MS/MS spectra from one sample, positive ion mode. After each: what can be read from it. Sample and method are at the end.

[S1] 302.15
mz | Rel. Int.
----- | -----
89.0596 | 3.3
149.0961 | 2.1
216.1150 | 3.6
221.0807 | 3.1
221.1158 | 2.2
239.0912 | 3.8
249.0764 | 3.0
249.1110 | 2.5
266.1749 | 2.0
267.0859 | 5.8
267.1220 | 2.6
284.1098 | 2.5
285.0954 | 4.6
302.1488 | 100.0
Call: Probably not a sample metabolite as such: calcium adduct ion, CaC12H26N2O4+. Retention time: 169 s.

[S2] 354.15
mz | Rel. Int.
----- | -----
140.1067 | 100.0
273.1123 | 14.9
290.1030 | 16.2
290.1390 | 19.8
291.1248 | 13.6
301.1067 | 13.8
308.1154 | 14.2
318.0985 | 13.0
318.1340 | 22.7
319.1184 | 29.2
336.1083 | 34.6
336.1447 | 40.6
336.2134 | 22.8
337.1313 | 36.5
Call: Fragments with one fitting formula: 140.1067 C8H14NO+. No formula scored well. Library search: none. Retention time: 204 s.

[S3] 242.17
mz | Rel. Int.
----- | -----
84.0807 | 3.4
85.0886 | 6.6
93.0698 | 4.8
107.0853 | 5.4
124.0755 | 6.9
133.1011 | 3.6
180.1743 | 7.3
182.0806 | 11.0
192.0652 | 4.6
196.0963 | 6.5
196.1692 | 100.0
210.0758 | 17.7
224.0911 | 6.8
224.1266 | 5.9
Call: Fragments with one fitting formula: 107.0853 C8H11+. No formula scored well. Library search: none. Retention time: 222 s.

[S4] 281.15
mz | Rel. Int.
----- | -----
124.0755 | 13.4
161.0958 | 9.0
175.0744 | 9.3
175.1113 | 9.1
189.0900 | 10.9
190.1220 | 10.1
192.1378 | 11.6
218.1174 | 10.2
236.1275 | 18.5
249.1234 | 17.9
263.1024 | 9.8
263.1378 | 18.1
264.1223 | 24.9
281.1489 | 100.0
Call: Fragments with one fitting formula: 124.0755 C7H10NO+. No formula scored well. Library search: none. Retention time: 227 s.

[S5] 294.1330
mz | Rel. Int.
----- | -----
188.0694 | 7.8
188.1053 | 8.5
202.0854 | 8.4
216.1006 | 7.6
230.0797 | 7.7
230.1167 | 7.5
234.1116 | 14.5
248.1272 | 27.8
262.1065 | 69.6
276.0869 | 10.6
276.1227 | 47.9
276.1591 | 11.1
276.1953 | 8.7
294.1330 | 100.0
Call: No formula scored well. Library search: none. Retention time: 232 s.

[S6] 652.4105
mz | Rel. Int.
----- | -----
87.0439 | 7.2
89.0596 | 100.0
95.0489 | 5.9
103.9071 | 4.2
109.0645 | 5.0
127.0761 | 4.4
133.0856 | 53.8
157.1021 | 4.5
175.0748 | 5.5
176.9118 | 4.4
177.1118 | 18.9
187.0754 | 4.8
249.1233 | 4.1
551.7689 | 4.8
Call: Fragments with one fitting formula: 95.0489 C6H7O+, 89.0596 C4H9O2+, 87.0439 C4H7O2+. No formula scored well. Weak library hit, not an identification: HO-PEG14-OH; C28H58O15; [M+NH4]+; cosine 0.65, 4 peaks. Retention time: 284 s.

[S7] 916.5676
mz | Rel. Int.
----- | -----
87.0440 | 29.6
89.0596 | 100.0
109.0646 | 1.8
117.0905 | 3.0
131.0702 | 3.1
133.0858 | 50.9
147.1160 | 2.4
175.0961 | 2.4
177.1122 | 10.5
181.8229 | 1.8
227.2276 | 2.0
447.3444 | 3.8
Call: Fragments with one fitting formula: 89.0596 C4H9O2+, 87.0440 C4H7O2+. No formula scored well. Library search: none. Retention time: 322 s.

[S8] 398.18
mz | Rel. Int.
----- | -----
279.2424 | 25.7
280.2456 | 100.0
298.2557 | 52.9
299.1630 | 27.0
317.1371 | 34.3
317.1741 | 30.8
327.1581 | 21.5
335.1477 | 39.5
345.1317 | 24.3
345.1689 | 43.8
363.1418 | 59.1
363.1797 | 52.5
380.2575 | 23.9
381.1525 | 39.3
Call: No formula scored well. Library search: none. Retention time: 365 s.

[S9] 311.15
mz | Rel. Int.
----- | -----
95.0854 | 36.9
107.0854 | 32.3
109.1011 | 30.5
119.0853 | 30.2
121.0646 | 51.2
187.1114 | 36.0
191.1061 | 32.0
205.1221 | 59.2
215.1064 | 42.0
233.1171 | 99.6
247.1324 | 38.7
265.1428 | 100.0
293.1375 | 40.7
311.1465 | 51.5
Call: Fragments with one fitting formula: 121.0646 C8H9O+, 107.0854 C8H11+, 95.0854 C7H11+. No formula scored well. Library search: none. Retention time: 374 s.

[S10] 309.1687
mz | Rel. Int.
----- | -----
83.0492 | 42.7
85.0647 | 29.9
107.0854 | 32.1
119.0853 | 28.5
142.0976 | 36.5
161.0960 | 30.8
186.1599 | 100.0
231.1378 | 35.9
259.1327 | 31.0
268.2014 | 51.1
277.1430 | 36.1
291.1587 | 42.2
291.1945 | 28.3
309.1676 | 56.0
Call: Fragments with one fitting formula: 142.0976 C6H12N3O+, 107.0854 C8H11+, 83.0492 C5H7O+. No formula scored well. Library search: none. Retention time: 477 s.

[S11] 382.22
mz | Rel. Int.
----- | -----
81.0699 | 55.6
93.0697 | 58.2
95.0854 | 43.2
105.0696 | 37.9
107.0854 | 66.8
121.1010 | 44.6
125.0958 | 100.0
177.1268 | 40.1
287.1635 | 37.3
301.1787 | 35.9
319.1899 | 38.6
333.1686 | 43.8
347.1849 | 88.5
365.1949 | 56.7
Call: Fragments with one fitting formula: 125.0958 C8H13O+, 107.0854 C8H11+, 93.0697 C7H9+. No formula scored well. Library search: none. Retention time: 497 s.

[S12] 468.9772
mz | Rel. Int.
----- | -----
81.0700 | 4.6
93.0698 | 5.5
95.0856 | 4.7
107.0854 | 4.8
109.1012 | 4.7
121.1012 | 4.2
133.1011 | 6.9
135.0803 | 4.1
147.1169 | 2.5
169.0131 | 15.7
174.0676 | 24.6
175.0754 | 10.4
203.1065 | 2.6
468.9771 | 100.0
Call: Fragments with one fitting formula: 109.1012 C8H13+, 107.0854 C8H11+, 93.0698 C7H9+. No formula scored well. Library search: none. Retention time: 503 s.

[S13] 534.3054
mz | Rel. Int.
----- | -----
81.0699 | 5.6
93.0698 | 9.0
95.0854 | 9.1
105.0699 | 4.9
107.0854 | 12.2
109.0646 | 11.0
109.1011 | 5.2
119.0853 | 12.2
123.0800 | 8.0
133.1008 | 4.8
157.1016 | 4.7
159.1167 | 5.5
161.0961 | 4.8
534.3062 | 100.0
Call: Fragments with one fitting formula: 119.0853 C9H11+, 109.0646 C7H9O+, 107.0854 C8H11+. No formula scored well. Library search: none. Retention time: 509 s.

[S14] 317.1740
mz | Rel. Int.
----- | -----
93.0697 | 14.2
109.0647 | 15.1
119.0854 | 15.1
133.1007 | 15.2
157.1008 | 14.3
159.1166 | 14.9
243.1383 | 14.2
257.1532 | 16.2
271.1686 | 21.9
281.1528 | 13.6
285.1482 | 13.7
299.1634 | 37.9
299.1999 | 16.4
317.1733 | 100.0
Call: Fragments with one fitting formula: 159.1166 C12H15+, 119.0854 C9H11+, 109.0647 C7H9O+. No formula scored well. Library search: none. Retention time: 520 s.

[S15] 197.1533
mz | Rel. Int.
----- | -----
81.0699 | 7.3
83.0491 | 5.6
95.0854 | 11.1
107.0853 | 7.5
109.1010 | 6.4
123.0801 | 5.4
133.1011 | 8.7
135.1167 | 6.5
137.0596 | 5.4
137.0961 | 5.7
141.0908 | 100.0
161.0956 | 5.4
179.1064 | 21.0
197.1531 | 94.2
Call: Fragments with one fitting formula: 141.0908 C8H13O2+, 107.0853 C8H11+, 95.0854 C7H11+. No formula scored well. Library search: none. Retention time: 595 s.
